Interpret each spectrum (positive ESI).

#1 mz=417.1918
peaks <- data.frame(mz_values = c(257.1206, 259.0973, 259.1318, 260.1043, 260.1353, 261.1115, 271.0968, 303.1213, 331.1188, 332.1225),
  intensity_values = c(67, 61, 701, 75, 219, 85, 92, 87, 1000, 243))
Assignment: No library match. No confident formula. Observed at 3.9 min.

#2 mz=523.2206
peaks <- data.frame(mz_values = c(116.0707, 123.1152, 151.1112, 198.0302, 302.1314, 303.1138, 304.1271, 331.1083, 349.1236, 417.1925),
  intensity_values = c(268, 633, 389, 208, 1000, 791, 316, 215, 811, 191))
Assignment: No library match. No confident formula. Fragments with one fitting formula: 151.1112 C10H15O+, 116.0707 C5H10NO2+. Observed at 3.9 min.

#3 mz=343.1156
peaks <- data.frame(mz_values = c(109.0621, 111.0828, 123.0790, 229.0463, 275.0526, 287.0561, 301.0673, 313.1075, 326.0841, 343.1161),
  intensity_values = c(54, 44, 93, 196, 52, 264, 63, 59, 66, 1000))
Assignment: Tentative composition C17H20NaO6+. Observed at 4.0 min.

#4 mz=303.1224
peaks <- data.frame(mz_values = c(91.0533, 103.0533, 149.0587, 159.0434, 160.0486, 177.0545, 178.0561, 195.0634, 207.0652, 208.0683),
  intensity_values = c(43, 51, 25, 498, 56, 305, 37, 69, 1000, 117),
  ion = c("C7H7+ benzyl/tropylium", "C8H7+", NA, "C10H7O2+", NA, "C10H9O3+", NA, NA, "C11H11O4+ (*Cc1c(O)c2c(c(C)c1OC)COC2=O)", NA))
Assignment: [M+H-H2O]+ of C17H20O6, probably mycophenolic acid, COc1c(C)c2c(c(O)c1CC=C(C)CCC(=O)O)C(=O)OC2. Class: Isocoumarans. Estimated probability 0.87. Observed at 4.0 min.
Possible structures for C17H20O6 [M+H-H2O]+ (probability): mycophenolic acid, COc1c(C)c2c(c(O)c1CC=C(C)CCC(=O)O)C(=O)OC2 (87%); COc1c(C)c2c(c(O)c1CC=C(C)CCC(=O)O)CC(=O)O2 (3%); not listed (10%)

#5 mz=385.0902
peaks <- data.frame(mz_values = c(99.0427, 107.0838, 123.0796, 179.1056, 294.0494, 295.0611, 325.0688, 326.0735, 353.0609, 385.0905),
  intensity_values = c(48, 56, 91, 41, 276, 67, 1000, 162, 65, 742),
  ion = c(NA, NA, "C8H11O+", "C11H15O2+", "C15H11NaO5+•", NA, NA, NA, "C17H14NaO7+ loss of CH4O", "C18H18NaO8+ (precursor)"))
Assignment: [M+Na]+ of C18H18O8, probably methyl asterrate, COC(=O)c1cc(O)cc(OC)c1Oc1cc(C)cc(O)c1C(=O)OC. Class: Benzene and substituted derivatives. Estimated probability 0.84. Observed at 4.0 min.
Possible structures for C18H18O8 [M+Na]+ (probability): methyl asterrate, COC(=O)c1cc(O)cc(OC)c1Oc1cc(C)cc(O)c1C(=O)OC (84%); not listed (16%)

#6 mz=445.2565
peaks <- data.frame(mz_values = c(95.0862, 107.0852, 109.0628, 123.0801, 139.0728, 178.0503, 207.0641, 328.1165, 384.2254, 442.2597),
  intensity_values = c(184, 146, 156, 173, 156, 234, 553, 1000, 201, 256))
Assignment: Tentative composition C24H38NaO6+. Observed at 4.1 min.

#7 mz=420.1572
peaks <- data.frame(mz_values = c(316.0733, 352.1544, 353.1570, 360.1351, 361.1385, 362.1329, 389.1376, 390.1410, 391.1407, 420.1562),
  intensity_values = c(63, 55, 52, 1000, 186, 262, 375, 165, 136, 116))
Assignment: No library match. Candidate ion formulas, none certain: C20H23FN3O6+ 0.90. The first would be C20H22FN3O6 as [M+H]+. Under C20H23FN3O6+: main product ions: 362.1329 C17H20N3O6+, 360.1351 C18H19FN3O4+, 352.1544 C18H23FNO5+. Neutral losses: C2H4O2 to 360.1351. Observed at 4.2 min.

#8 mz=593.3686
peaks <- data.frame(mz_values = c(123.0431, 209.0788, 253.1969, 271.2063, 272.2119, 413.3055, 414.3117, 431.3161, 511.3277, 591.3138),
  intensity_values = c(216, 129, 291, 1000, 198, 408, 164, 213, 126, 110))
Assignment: Ion formula C33H53O9+; adduct and structure open. Observed at 4.2 min.

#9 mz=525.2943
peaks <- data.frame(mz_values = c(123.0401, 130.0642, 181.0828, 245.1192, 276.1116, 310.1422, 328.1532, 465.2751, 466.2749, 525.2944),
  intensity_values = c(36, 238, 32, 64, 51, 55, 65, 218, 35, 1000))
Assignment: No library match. No confident formula. Fragments with one fitting formula: 130.0642 C9H8N+. Commonly read as 130.0642 (indole methylene), though other structures fit. Observed at 4.2 min.

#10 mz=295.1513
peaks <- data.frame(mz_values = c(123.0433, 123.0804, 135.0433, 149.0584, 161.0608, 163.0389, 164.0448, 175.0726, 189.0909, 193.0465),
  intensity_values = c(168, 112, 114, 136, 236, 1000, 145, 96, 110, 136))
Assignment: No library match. No confident formula. Fragments with one fitting formula: 123.0804 C8H11O+. Observed at 4.2 min.

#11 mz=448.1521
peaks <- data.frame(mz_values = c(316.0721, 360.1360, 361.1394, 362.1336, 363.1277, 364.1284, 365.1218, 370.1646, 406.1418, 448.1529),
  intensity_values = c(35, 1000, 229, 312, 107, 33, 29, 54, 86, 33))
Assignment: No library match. Candidate ion formulas, none certain: C22H27NO7P+ 0.71. The first would be C22H26NO7P as [M+H]+. Under C22H27NO7P+: fragments: 406.1418 C20H25NO6P+, 360.1360 C19H23NO4P+. Observed at 4.3 min.

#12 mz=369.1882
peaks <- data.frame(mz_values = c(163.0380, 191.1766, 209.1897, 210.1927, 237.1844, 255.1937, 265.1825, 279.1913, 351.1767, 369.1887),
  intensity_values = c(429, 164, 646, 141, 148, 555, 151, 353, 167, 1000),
  ion = c("C9H7O3+", NA, "C14H25O+", NA, "C15H25O2+", NA, NA, "C15H28NaO3+ loss of C2H2O4", "C17H28NaO6+ loss of H2O", "C17H30NaO7+ (precursor)"))
Assignment: Tentatively 3-Hydroxytetradecane-1,3,4-tricarboxylate, CCCCCCCCCCC(C(=O)O)C(O)(CCC(=O)O)C(=O)O or a related isomer (C17H30O7, [M+Na]+). This scan alone may not settle the call. Estimated probability 0.54. Observed at 4.3 min.
Possible structures for C17H30O7 [M+Na]+ (probability): 3-Hydroxytetradecane-1,3,4-tricarboxylate, CCCCCCCCCCC(C(=O)O)C(O)(CCC(=O)O)C(=O)O (27%); 2-hydroxytetradecane-1,2,3-tricarboxylic acid, CCCCCCCCCCCC(C(=O)O)C(O)(CC(=O)O)C(=O)O (9%); not listed (64%)

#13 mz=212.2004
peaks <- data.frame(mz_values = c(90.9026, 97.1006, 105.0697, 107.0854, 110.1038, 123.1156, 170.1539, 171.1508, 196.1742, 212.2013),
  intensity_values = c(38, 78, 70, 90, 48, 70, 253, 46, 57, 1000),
  ion = c(NA, "C7H13+", "C8H9+", "C8H11+", NA, "C9H15+ loss of C4H11NO", "C10H20NO+ loss of C3H6", NA, NA, "C13H26NO+ (precursor)"))
Assignment: Ion C13H26NO+, likely [M+H]+ of C13H25NO; structure open. Class: Prenol lipids. Estimated probability 0.70. Observed at 4.4 min.
Possible structures for C13H25NO [M+H]+ (probability): N-Ethyl-4-menthane-3-carboxamide, CCNC(=O)C1CC(C)CCC1C(C)C (48%); not listed (52%)

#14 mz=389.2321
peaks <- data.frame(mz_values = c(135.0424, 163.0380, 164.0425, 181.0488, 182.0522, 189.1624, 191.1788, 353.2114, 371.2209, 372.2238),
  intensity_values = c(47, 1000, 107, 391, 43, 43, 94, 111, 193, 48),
  ion = c(NA, "C9H7O3+", NA, "C9H9O4+", NA, "C14H21+", "C14H23+", "C23H29O3+ loss of 2 H2O", "C23H31O4+ loss of H2O", NA))
Assignment: Tentatively Mer-NF5003E, CC1CCC2C(C)(C)C(O)CCC2(C)C12Cc1c(O)cc(CO)c(C=O)c1O2 or a related isomer (C23H32O5, [M+H]+). Estimated probability 0.62. Observed at 4.4 min.
Possible structures for C23H32O5 [M+H]+ (probability): Mer-NF5003E, CC1CCC2C(C)(C)C(O)CCC2(C)C12Cc1c(O)cc(CO)c(C=O)c1O2 (36%); Myrothecisin D, CC1CCC2C(=CCC(O)C2(C)C)C1(C)Cc1c(O)cc(CO)c(C=O)c1O (19%); CC1CCC2C(C)(C)C(O)CCC2(C)C12Cc1c(cc(CO)c(C=O)c1O)O2 (13%); not listed (32%)

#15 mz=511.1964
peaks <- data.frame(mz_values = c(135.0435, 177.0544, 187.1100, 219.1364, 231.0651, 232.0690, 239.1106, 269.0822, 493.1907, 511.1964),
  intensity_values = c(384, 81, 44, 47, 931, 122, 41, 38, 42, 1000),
  ion = c("C8H7O2+", "C10H9O3+", NA, "C14H19O2+", "C13H11O4+", NA, NA, NA, NA, "C28H31O9+ (precursor)"))
Assignment: Tentatively Terreulactone A, COc1ccc(-c2cc3c(c(=O)o2)CC2(O)C(C)(CCC45OC(=O)C(OC)(C(=O)C24C)C5(C)C)O3)cc1 or a related isomer (C28H30O9, [M+H]+). Estimated probability 0.51. Observed at 4.4 min.
Possible structures for C28H30O9 [M+H]+ (probability): Terreulactone A, COc1ccc(-c2cc3c(c(=O)o2)CC2(O)C(C)(CCC45OC(=O)C(OC)(C(=O)C24C)C5(C)C)O3)cc1 (35%); Millmerranone E, COc1ccc(-c2cc3c(c(=O)o2)CC2(O)C(C)(CCC4(O)C(C)(C)C5=C(OCO5)C(=O)C24C)O3)cc1 (23%); not listed (42%)

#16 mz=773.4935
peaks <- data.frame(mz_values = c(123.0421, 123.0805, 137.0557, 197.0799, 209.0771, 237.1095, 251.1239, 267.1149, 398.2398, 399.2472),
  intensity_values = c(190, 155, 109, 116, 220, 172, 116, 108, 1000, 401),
  ion = c(NA, "C8H11O+", NA, NA, NA, NA, NA, NA, NA, NA))
Assignment: [2M+Na]+ of C21H33N3O3; best candidate, uncertain: CC(C)(C)C(=O)Nc1cc(NC(=O)C(C)(C)C)cc(NC(=O)C(C)(C)C)c1. Class: Benzene and substituted derivatives. This ion alone may not settle the call. Estimated probability 0.61. Observed at 4.5 min.

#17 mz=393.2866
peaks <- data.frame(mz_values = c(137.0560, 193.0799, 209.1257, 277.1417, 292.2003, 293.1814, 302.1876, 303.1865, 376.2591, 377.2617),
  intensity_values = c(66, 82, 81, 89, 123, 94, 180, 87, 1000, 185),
  ion = c(NA, NA, NA, NA, "C16H26N3O2+", NA, "C19H26O3+•", NA, "C21H34N3O3+ loss of NH3", NA))
Assignment: [M+NH4]+ of C21H33N3O3; best candidate, uncertain: CC(C)(C)C(=O)Nc1cc(NC(=O)C(C)(C)C)cc(NC(=O)C(C)(C)C)c1. Class: Benzene and substituted derivatives. Estimated probability 0.63. Observed at 4.5 min.
Possible structures for C21H33N3O3 [M+NH4]+ (probability): CC(C)(C)C(=O)Nc1cc(NC(=O)C(C)(C)C)cc(NC(=O)C(C)(C)C)c1 (63%); N-[3,5-bis(2-methylbutanoylamino)phenyl]-2-methylbutanamide, CCC(C)C(=O)Nc1cc(NC(=O)C(C)CC)cc(NC(=O)C(C)CC)c1 (5%); not listed (32%)

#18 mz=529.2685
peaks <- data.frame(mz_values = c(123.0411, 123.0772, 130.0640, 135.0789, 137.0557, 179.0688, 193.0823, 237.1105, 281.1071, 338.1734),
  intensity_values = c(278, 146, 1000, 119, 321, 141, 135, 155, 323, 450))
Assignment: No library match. No confident formula. Observed at 4.5 min.

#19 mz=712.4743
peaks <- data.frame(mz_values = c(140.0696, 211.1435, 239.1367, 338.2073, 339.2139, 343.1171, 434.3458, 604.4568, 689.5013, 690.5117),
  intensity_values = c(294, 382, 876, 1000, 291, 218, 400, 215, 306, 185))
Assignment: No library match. Candidate ion formulas, none certain: C37H66N3O10+ 0.29. Observed at 4.5 min.

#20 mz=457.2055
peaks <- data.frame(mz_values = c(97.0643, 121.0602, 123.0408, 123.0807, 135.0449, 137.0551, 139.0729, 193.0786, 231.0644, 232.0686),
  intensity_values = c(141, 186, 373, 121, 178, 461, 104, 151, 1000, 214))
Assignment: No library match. No confident formula. Fragments with one fitting formula: 123.0807 C8H11O+, 97.0643 C6H9O+. Observed at 4.5 min.

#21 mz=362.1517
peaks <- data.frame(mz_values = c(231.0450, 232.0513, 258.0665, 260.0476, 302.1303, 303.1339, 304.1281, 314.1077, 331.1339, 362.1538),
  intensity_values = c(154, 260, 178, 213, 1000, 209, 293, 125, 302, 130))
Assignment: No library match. Candidate ion formulas, none certain: C20H25ClNO3+ 0.09. Neutral losses: C2H4O2 to 302.1303. Observed at 4.5 min.

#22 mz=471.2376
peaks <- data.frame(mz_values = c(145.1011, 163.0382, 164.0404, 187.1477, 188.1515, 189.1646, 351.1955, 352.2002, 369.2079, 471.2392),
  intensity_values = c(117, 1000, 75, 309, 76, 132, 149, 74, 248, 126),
  ion = c("C11H13+", "C9H7O3+", NA, "C14H19+", NA, NA, "C23H27O3+", NA, NA, "C27H35O7+ (precursor)"))
Assignment: Tentative composition C27H35O7+. This scan alone may not settle the call. Estimated probability 0.90. Observed at 4.6 min.
Possible structures (probability): Stachybonoid D, CC(=O)OC1CC2(C)C(CCC(C)C23Cc2c(O)cc(CO)c(C=O)c2O3)C(C)(C)C1OC(C)=O as [M+H-H2O]+ (7%); CC(=O)OC1CC2(C)C(CCC(C)C23Cc2ccc4c(c2O3)COC4=O)C(C)(C)C1OC(C)=O as [M+H]+ (in silico) (5%); not listed (88%)

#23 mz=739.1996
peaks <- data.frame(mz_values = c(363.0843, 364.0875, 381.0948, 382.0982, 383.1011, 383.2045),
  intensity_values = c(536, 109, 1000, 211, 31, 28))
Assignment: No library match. Candidate ion formulas, none certain: C35H35N2O16+ 0.17. Observed at 4.6 min.

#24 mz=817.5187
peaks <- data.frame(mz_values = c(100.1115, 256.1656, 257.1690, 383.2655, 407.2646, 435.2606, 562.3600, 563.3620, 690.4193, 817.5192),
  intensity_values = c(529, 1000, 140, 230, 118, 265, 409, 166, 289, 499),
  ion = c("C6H14N+", "C12H22N3O3+", NA, NA, NA, NA, NA, NA, NA, "C41H69N8O9+ (precursor)"))
Assignment: Tentative composition C41H69N8O9+. Estimated probability 0.66. Observed at 4.7 min.

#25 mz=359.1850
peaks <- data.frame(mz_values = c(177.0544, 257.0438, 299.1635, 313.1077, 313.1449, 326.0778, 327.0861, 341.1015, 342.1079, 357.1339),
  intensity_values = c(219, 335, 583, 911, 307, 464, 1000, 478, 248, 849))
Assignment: Tentative composition C21H27O5+. Much of the strong signal is not assigned to this ion. Observed at 4.7 min.

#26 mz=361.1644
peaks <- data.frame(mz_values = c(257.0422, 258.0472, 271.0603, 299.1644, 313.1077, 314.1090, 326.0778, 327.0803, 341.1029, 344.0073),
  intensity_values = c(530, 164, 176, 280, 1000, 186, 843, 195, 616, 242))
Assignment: Tentative composition C20H25O6+. Much of the strong signal is not assigned to this ion. Observed at 4.8 min.

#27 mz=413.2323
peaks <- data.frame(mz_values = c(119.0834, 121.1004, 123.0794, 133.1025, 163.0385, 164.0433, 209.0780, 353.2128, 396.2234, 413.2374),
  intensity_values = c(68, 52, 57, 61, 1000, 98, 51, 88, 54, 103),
  ion = c(NA, "C9H13+", "C8H11O+", NA, "C9H7O3+", NA, NA, NA, NA, NA))
Assignment: Tentative composition C25H33O5+. This scan alone may not settle the call. Estimated probability 0.87. Observed at 4.8 min.
Possible structures for C25H34O6 [M+H-H2O]+ (probability): Stachybotrysin B, CC(=O)OC1CCC2(C)C(CCC(C)C23Cc2c(O)cc(CO)c(C=O)c2O3)C1(C)C (12%); not listed (88%)

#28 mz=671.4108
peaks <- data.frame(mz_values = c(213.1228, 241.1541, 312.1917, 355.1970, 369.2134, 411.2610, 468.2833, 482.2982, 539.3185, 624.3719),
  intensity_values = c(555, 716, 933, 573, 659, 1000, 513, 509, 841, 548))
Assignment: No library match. No confident formula. Observed at 4.9 min.

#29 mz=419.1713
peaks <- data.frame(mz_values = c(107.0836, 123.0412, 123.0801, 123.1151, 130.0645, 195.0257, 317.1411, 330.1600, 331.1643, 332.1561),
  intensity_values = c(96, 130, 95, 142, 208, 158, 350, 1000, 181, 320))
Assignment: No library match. No confident formula. Fragments with one fitting formula: 130.0645 C9H8N+, 123.0801 C8H11O+. Commonly read as 130.0645 (indole methylene), though other structures fit. Observed at 4.9 min.

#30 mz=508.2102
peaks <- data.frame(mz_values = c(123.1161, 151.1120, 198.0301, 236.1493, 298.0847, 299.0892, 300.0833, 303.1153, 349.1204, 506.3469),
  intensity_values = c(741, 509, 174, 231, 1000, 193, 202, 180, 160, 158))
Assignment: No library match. No confident formula. Fragments with one fitting formula: 151.1120 C10H15O+, 123.1161 C9H15+. Observed at 4.9 min.

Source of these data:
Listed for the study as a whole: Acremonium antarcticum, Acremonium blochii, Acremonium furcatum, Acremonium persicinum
Acquired on: impact HD
Preparation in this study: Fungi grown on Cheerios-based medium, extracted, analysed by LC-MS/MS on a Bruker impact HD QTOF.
Method: LC-MS/MS, Bruker impact HD
Medium: Cheerios-based medium
Dataset: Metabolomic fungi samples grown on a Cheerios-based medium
